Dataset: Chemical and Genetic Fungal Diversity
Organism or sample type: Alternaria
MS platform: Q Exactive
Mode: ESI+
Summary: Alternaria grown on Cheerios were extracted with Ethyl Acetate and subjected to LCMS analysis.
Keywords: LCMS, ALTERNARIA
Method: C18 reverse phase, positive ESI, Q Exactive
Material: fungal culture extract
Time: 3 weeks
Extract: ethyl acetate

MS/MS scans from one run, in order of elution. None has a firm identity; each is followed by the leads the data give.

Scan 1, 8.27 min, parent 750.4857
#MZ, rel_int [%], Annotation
100.1121, 8, C6H14N+
141.0522, 10, C5H10NaO3+
210.1488, 5, C12H20NO2+
250.1412, 6, C12H21NNaO3+
268.1522, 6, C12H23NNaO4+
368.2042, 34, 
505.3247, 6, C26H46N2NaO6+
523.3354, 16, C26H48N2NaO7+
650.4346, 13, 
750.4855, 100, C38H69N3NaO10+ precursor
Assignment: Tentative composition C38H69N3NaO10+. This ion alone may not settle the call. Confidence 0.76.

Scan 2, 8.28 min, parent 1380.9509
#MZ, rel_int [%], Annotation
100.1120, 25, C6H14N+
200.1644, 16, C11H22NO2+
210.1486, 100, C12H20NO2+
211.1519, 4, 
228.1591, 45, C12H22NO3+
328.2112, 16, C17H30NO5+
455.3109, 6, C24H43N2O6+
555.3628, 12, 
682.4612, 59, 
683.4647, 8, 
Assignment: Tentatively Enniatin A, CCC(C)C1C(=O)OC(C(C)C)C(=O)N(C)C(C(C)CC)C(=O)OC(C(C)C)C(=O)N(C)C(C(C)CC)C(=O)OC(C(C)C)C(=O)N1C or a related isomer (C36H63N3O9, [2M+NH4]+). Likely class: Peptidomimetics. This ion alone may not settle the call. Confidence 0.51.

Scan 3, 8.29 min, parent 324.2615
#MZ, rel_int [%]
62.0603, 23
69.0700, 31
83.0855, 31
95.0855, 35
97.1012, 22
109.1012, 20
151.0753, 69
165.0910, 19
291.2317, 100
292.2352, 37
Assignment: Small ions: 109.1012 C8H13+, 97.1012 C7H13+, 95.0855 C7H11+, 83.0855 C6H11+, 69.0700 C5H9+, 62.0603 C2H8NO+.
